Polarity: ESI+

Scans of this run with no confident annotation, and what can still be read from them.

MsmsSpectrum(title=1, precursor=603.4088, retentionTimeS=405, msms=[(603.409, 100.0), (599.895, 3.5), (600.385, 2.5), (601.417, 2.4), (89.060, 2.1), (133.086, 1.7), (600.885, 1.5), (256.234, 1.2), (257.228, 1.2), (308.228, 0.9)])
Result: Best ion formula, uncertain: C30H60NaO10+. Another ion of the same compound would help confirm this.

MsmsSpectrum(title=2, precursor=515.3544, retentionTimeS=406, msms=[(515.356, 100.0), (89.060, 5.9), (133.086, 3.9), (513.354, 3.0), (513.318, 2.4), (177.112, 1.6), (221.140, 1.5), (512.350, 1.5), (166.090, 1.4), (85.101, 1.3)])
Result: Best ion formula, uncertain: C26H52NaO8+. Another ion of the same compound would help confirm this.

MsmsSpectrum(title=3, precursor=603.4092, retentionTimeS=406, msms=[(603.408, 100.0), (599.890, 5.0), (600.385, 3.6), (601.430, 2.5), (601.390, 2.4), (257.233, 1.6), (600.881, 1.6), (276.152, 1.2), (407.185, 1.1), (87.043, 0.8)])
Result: Best ion formula, uncertain: C30H60NaO10+. Another ion of the same compound would help confirm this.

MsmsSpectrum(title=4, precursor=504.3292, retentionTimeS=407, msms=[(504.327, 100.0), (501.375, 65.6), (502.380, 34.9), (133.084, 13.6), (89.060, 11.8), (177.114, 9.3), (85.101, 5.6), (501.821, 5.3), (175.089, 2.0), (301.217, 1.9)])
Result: Small ions: 89.060 C4H9O2+, 85.101 C6H13+.

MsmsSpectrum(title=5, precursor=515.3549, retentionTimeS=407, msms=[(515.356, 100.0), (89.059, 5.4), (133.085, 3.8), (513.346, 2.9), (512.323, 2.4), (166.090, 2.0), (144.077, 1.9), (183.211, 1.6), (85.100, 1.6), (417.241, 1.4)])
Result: Best ion formula, uncertain: C26H52NaO8+.

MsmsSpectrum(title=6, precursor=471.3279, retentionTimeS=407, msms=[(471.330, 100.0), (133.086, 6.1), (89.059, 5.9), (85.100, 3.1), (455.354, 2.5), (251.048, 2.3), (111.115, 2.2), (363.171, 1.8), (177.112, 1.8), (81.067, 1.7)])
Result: Small ions: 133.086 C6H13O3+, 85.100 C6H13+.

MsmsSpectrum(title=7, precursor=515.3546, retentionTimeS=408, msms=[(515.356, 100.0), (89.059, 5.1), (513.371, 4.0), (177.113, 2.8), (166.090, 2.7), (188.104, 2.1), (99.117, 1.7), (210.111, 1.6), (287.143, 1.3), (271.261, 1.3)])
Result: Best ion formula, uncertain: C26H52NaO8+.

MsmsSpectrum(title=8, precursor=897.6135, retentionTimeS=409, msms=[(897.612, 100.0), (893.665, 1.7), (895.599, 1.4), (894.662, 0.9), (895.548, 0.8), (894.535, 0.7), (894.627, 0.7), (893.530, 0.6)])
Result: Best ion formula, uncertain: C44H90NaO16+. Another ion of the same compound would help confirm this.

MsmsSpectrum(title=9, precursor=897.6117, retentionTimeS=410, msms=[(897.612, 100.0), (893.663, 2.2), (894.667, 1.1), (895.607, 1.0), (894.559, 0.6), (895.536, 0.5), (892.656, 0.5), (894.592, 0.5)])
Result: Best ion formula, uncertain: C44H90NaO16+. Another ion of the same compound would help confirm this.

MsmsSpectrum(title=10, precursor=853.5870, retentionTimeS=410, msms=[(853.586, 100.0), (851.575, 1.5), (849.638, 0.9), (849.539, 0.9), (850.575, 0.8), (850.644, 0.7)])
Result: Best ion formula, uncertain: C42H86NaO15+. Another ion of the same compound would help confirm this.

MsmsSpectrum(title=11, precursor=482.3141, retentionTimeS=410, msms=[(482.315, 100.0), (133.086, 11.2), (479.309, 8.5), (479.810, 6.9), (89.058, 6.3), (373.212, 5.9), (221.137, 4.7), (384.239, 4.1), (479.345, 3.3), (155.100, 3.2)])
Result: Small ions: 133.086 C6H13O3+.

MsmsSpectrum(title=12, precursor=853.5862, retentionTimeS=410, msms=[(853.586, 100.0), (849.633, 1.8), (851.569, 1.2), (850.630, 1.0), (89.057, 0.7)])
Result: Best ion formula, uncertain: C42H86NaO15+. Another ion of the same compound would help confirm this.

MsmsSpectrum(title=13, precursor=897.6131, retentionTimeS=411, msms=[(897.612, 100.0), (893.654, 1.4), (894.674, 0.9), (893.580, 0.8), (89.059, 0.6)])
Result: Best ion formula, uncertain: C44H90NaO16+. Another ion of the same compound would help confirm this.

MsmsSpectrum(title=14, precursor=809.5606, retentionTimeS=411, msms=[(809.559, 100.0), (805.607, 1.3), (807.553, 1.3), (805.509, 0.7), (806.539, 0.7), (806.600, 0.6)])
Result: Best ion formula, uncertain: C40H82NaO14+. Another ion of the same compound would help confirm this.

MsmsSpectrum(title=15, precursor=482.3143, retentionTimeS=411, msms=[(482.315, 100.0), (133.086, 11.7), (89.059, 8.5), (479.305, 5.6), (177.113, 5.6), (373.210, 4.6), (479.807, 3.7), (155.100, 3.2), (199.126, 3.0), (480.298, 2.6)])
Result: Small ions: 133.086 C6H13O3+, 89.059 C4H9O2+.

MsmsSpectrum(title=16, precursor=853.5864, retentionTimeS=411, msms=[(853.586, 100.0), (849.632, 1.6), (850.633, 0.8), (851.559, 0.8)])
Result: Best ion formula, uncertain: C42H86NaO15+. Another ion of the same compound would help confirm this.

MsmsSpectrum(title=17, precursor=395.3678, retentionTimeS=412, msms=[(395.368, 100.0, "C29H47+ precursor"), (159.116, 23.1, "C12H15+"), (145.101, 20.7, "C11H13+"), (173.131, 11.9), (147.117, 9.4, "C11H15+"), (107.086, 7.5, "C8H11+"), (241.195, 7.1, "C18H25+"), (133.102, 6.7), (81.071, 6.4), (157.102, 5.7, "C12H13+")])
Result: Best ion formula, uncertain: C29H47+. Confidence 0.88.
Chance of each structure: Ikshusterol, CCC(CCC(C)C1CCC2C3C(O)C=C4CC(O)CCC4(C)C3CCC12C)C(C)C as [M+H-2H2O]+ 19% | Stigmast-4-ene-3,6-diol, CCC(CCC(C)C1CCC2C3CC(O)C4=CC(O)CCC4(C)C3CCC12C)C(C)C as [M+H-2H2O]+ 4% | CCC(CCC(C)C1CCC2C3C=CC4=CC=CCC4(C)C3CCC12C)C(C)C as [M+H]+ 4% | none of these 73%

MsmsSpectrum(title=18, precursor=395.3679, retentionTimeS=412, msms=[(395.368, 100.0, "C29H47+ precursor"), (145.100, 17.0), (159.116, 14.6, "C12H15+"), (81.069, 12.1, "C6H9+"), (147.117, 8.5, "C11H15+"), (173.133, 8.3, "C13H17+"), (133.100, 6.6, "C10H13+"), (213.164, 5.5, "C16H21+"), (157.100, 4.8, "C12H13+"), (199.146, 4.7)])
Result: Best ion formula, uncertain: C29H47+. Confidence 0.88.
Chance of each structure: Ikshusterol, CCC(CCC(C)C1CCC2C3C(O)C=C4CC(O)CCC4(C)C3CCC12C)C(C)C as [M+H-2H2O]+ 19% | Stigmast-4-ene-3,6-diol, CCC(CCC(C)C1CCC2C3CC(O)C4=CC(O)CCC4(C)C3CCC12C)C(C)C as [M+H-2H2O]+ 4% | CCC(CCC(C)C1CCC2C3C=CC4=CC=CCC4(C)C3CCC12C)C(C)C as [M+H]+ 4% | none of these 73%

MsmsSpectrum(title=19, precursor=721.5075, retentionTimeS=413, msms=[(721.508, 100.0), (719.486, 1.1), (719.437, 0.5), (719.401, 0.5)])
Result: Best ion formula, uncertain: C36H74NaO12+. Another ion of the same compound would help confirm this.

MsmsSpectrum(title=20, precursor=743.5524, retentionTimeS=413, msms=[(547.333, 100.0, "C24H51O13+"), (89.060, 37.6, "C4H9O2+"), (133.085, 35.5, "C6H13O3+"), (548.333, 23.6), (177.111, 19.9, "C8H17O4+"), (271.265, 13.4), (221.139, 10.2, "C10H21O5+"), (743.558, 8.4, "C38H79O13+ precursor"), (85.102, 5.7, "C6H13+"), (87.041, 5.7)])
Result: C38H79O13+; most likely C38H78O13 as [M+H]+. No structure assigned. Confidence 0.80.

MsmsSpectrum(title=21, precursor=699.5253, retentionTimeS=414, msms=[(503.305, 100.0, "C22H47O12+"), (133.086, 36.6, "C6H13O3+"), (89.060, 31.2, "C4H9O2+"), (177.113, 28.0, "C8H17O4+"), (504.307, 23.5), (315.287, 11.8), (221.139, 10.4, "C10H21O5+"), (271.267, 10.4), (699.522, 7.9, "C36H75O12+ precursor"), (695.755, 6.8)])
Result: C36H75O12+; most likely C36H74O12 as [M+H]+. No structure assigned. Confidence 0.84.
Chance of each structure for C36H74O12 [M+H]+: CCCCCCCCCCCCCCOCCOCCOCCOCCOCCOCCOCCOCCOCCOCCOCCO 33% | none of these 67%

MsmsSpectrum(title=22, precursor=699.5257, retentionTimeS=415, msms=[(503.306, 100.0, "C22H47O12+"), (133.086, 47.1, "C6H13O3+"), (89.059, 39.6, "C4H9O2+"), (177.112, 33.6, "C8H17O4+"), (504.310, 32.5), (699.519, 9.2, "C36H75O12+ precursor"), (221.139, 8.9, "C10H21O5+"), (315.290, 7.6, "C19H39O3+"), (271.265, 7.1), (371.228, 6.3, "C16H35O9+")])
Result: C36H75O12+; most likely C36H74O12 as [M+H]+. No structure assigned. Confidence 0.84.
Chance of each structure for C36H74O12 [M+H]+: CCCCCCCCCCCCCCOCCOCCOCCOCCOCCOCCOCCOCCOCCOCCOCCO 33% | none of these 67%

MsmsSpectrum(title=23, precursor=655.4988, retentionTimeS=415, msms=[(459.280, 100.0, "C20H43O11+"), (89.059, 53.4, "C4H9O2+"), (133.086, 52.6, "C6H13O3+"), (177.114, 25.1), (460.286, 25.0), (283.264, 16.1), (271.262, 12.7, "C17H35O2+"), (221.138, 10.0, "C10H21O5+"), (652.399, 9.7), (315.290, 8.8, "C19H39O3+")])
Result: C34H71O11+; most likely C34H70O11 as [M+H]+. No structure assigned. Confidence 0.89.
Chance of each structure for C34H70O11 [M+H]+: CCCCCCCCCCCCCCOCCOCCOCCOCCOCCOCCOCCOCCOCCOCCO 15% | CCCCCCCCCCCCC(C)OCCOCCOCCOCCOCCOCCOCCOCCOCCOCCO (in silico) 5% | none of these 80%

MsmsSpectrum(title=24, precursor=699.5251, retentionTimeS=416, msms=[(503.305, 100.0, "C22H47O12+"), (133.085, 45.4, "C6H13O3+"), (89.059, 35.7, "C4H9O2+"), (504.308, 32.8), (177.113, 24.0), (221.137, 9.6, "C10H21O5+"), (271.262, 9.1, "C17H35O2+"), (699.520, 8.9, "C36H75O12+ precursor"), (85.101, 8.6, "C6H13+"), (265.166, 7.8)])
Result: C36H75O12+; most likely C36H74O12 as [M+H]+. No structure assigned. Class: Organooxygen compounds. Confidence 0.85.
Chance of each structure for C36H74O12 [M+H]+: CCCCCCCCCCCCCCOCCOCCOCCOCCOCCOCCOCCOCCOCCOCCOCCO 33% | none of these 67%

MsmsSpectrum(title=25, precursor=611.4734, retentionTimeS=417, msms=[(415.254, 100.0, "C18H39O10+"), (133.086, 52.3, "C6H13O3+"), (89.059, 37.7, "C4H9O2+"), (177.112, 32.8, "C8H17O4+"), (416.259, 21.3), (283.265, 11.0), (221.138, 8.2, "C10H21O5+"), (271.263, 7.8, "C17H35O2+"), (265.167, 5.3), (87.044, 5.3, "C4H7O2+")])
Result: Best ion formula, uncertain: C32H67O10+. Confidence 0.67.
Chance of each structure for C32H66O10 [M+H]+: CCCCCCCCCCCCCCOCCOCCOCCOCCOCCOCCOCCOCCOCCO 35% | none of these 65%

MsmsSpectrum(title=26, precursor=611.4733, retentionTimeS=418, msms=[(415.253, 100.0, "C18H39O10+"), (133.085, 47.9, "C6H13O3+"), (89.059, 42.5, "C4H9O2+"), (177.114, 28.8), (416.255, 20.0), (221.141, 9.0), (327.202, 6.0, "C14H31O8+"), (271.263, 5.7, "C17H35O2+"), (283.265, 5.0), (611.472, 4.9, "C32H67O10+ precursor")])
Result: Best ion formula, uncertain: C32H67O10+. Confidence 0.67.
Chance of each structure for C32H66O10 [M+H]+: CCCCCCCCCCCCCCOCCOCCOCCOCCOCCOCCOCCOCCOCCO 35% | none of these 65%

MsmsSpectrum(title=27, precursor=395.3679, retentionTimeS=418, msms=[(395.368, 100.0, "C29H47+ precursor"), (145.102, 17.5, "C11H13+"), (159.116, 17.1, "C12H15+"), (133.101, 10.3, "C10H13+"), (81.070, 9.6, "C6H9+"), (95.085, 7.7, "C7H11+"), (133.086, 7.1), (89.059, 6.7), (157.102, 6.6, "C12H13+"), (147.116, 5.4, "C11H15+")])
Result: Best ion formula, uncertain: C29H47+. Confidence 0.88.
Chance of each structure: Ikshusterol, CCC(CCC(C)C1CCC2C3C(O)C=C4CC(O)CCC4(C)C3CCC12C)C(C)C as [M+H-2H2O]+ 19% | Stigmast-4-ene-3,6-diol, CCC(CCC(C)C1CCC2C3CC(O)C4=CC(O)CCC4(C)C3CCC12C)C(C)C as [M+H-2H2O]+ 4% | CCC(CCC(C)C1CCC2C3C=CC4=CC=CCC4(C)C3CCC12C)C(C)C as [M+H]+ 4% | none of these 73%

MsmsSpectrum(title=28, precursor=611.4737, retentionTimeS=419, msms=[(415.254, 100.0, "C18H39O10+"), (133.085, 44.4, "C6H13O3+"), (89.059, 35.2, "C4H9O2+"), (177.113, 26.4, "C8H17O4+"), (416.257, 18.4), (221.140, 7.5), (327.200, 7.0, "C14H31O8+"), (309.191, 4.9, "C14H29O7+"), (265.166, 4.8), (271.261, 4.5)])
Result: Best ion formula, uncertain: C32H67O10+. Confidence 0.67.
Chance of each structure for C32H66O10 [M+H]+: CCCCCCCCCCCCCCOCCOCCOCCOCCOCCOCCOCCOCCOCCO 35% | none of these 65%

MsmsSpectrum(title=29, precursor=743.5525, retentionTimeS=420, msms=[(743.549, 100.0, "C38H79O13+ precursor"), (89.059, 57.1, "C4H9O2+"), (133.085, 55.6, "C6H13O3+"), (177.112, 33.4, "C8H17O4+"), (329.306, 21.4, "C20H41O3+"), (283.263, 20.9, "C18H35O2+"), (285.278, 19.4, "C18H37O2+"), (221.139, 15.7, "C10H21O5+"), (265.164, 12.2, "C12H25O6+"), (547.332, 9.7, "C24H51O13+")])
Result: C38H79O13+; most likely C38H78O13 as [M+H]+. No structure assigned. Confidence 0.80.
Chance of each structure for C38H78O13 [M+H]+: CCCCCCCCCCCCCCOCCOCCOCCOCCOCCOCCOCCOCCOCCOCCOCCOCCO 46% | none of these 54%

MsmsSpectrum(title=30, precursor=479.3947, retentionTimeS=421, msms=[(283.175, 100.0, "C12H27O7+"), (89.059, 40.2), (133.086, 37.5), (177.113, 20.2), (284.178, 12.9), (195.124, 6.3), (85.101, 5.4, "C6H13+"), (479.395, 4.5, "C26H55O7+ precursor"), (239.152, 4.5), (221.138, 3.5)])
Result: C26H55O7+; most likely C26H54O7 as [M+H]+. No structure assigned. A better scan would help confirm this. Confidence 0.74.
Chance of each structure for C26H54O7 [M+H]+: 3,6,9,12,15,18-Hexaoxadotriacontan-1-ol, CCCCCCCCCCCCCCOCCOCCOCCOCCOCCOCCO 28% | CCCCCCCCCCOCCOCCOCCOCCOCCOCCCCCCO 3% | none of these 69%

MsmsSpectrum(title=31, precursor=611.4733, retentionTimeS=423, msms=[(611.473, 100.0, "C32H67O10+ precursor"), (133.086, 66.1, "C6H13O3+"), (89.059, 53.1, "C4H9O2+"), (177.112, 48.3, "C8H17O4+"), (285.279, 25.9, "C18H37O2+"), (415.254, 20.7, "C18H39O10+"), (329.306, 20.1, "C20H41O3+"), (221.138, 16.1, "C10H21O5+"), (85.101, 9.5, "C6H13+"), (197.226, 8.1, "C14H29+")])
Result: [M+H]+ of C32H66O10; probably CCCCCCCCCCCCCCOCCOCCOCCOCCOCCOCCOCCOCCOCCO or a near isomer. Confidence 0.72.
Chance of each structure for C32H66O10 [M+H]+: CCCCCCCCCCCCCCOCCOCCOCCOCCOCCOCCOCCOCCOCCO 72% | none of these 28%

MsmsSpectrum(title=32, precursor=611.4736, retentionTimeS=423, msms=[(611.473, 100.0, "C32H67O10+ precursor"), (133.086, 63.1, "C6H13O3+"), (89.059, 54.4, "C4H9O2+"), (177.112, 40.6, "C8H17O4+"), (285.279, 25.9, "C18H37O2+"), (415.253, 21.5, "C18H39O10+"), (329.305, 17.0, "C20H41O3+"), (221.138, 16.0, "C10H21O5+"), (197.226, 7.5, "C14H29+"), (241.253, 7.3, "C16H33O+")])
Result: [M+H]+ of C32H66O10; probably CCCCCCCCCCCCCCOCCOCCOCCOCCOCCOCCOCCOCCOCCO or a near isomer. Class: Organooxygen compounds. Confidence 0.72.
Chance of each structure for C32H66O10 [M+H]+: CCCCCCCCCCCCCCOCCOCCOCCOCCOCCOCCOCCOCCOCCO 72% | none of these 28%

MsmsSpectrum(title=33, precursor=611.4733, retentionTimeS=424, msms=[(611.475, 100.0, "C32H67O10+ precursor"), (133.086, 65.7, "C6H13O3+"), (89.060, 60.1, "C4H9O2+"), (177.112, 37.4, "C8H17O4+"), (285.279, 27.5, "C18H37O2+"), (415.254, 21.1, "C18H39O10+"), (221.138, 15.4, "C10H21O5+"), (329.305, 14.9, "C20H41O3+"), (85.101, 8.8, "C6H13+"), (241.252, 7.0, "C16H33O+")])
Result: [M+H]+ of C32H66O10; probably CCCCCCCCCCCCCCOCCOCCOCCOCCOCCOCCOCCOCCOCCO or a near isomer. Confidence 0.72.
Chance of each structure for C32H66O10 [M+H]+: CCCCCCCCCCCCCCOCCOCCOCCOCCOCCOCCOCCOCCOCCO 72% | none of these 28%

MsmsSpectrum(title=34, precursor=347.3162, retentionTimeS=430, msms=[(151.097, 100.0, "C6H15O4+"), (89.060, 97.7), (133.087, 43.7), (347.320, 26.2), (152.100, 15.4), (85.101, 14.6, "C6H13+"), (107.069, 9.3, "C4H11O3+"), (197.228, 6.3), (127.148, 5.6, "C9H19+"), (141.163, 4.8, "C10H21+")])
Result: [M+H]+ of C20H42O4; probably 2-[2-(2-tetradecoxyethoxy)ethoxy]ethanol, CCCCCCCCCCCCCCOCCOCCOCCO or a near isomer. Confidence 0.72.
Chance of each structure for C20H42O4 [M+H]+: 2-[2-(2-tetradecoxyethoxy)ethoxy]ethanol, CCCCCCCCCCCCCCOCCOCCOCCO 72% | none of these 28%
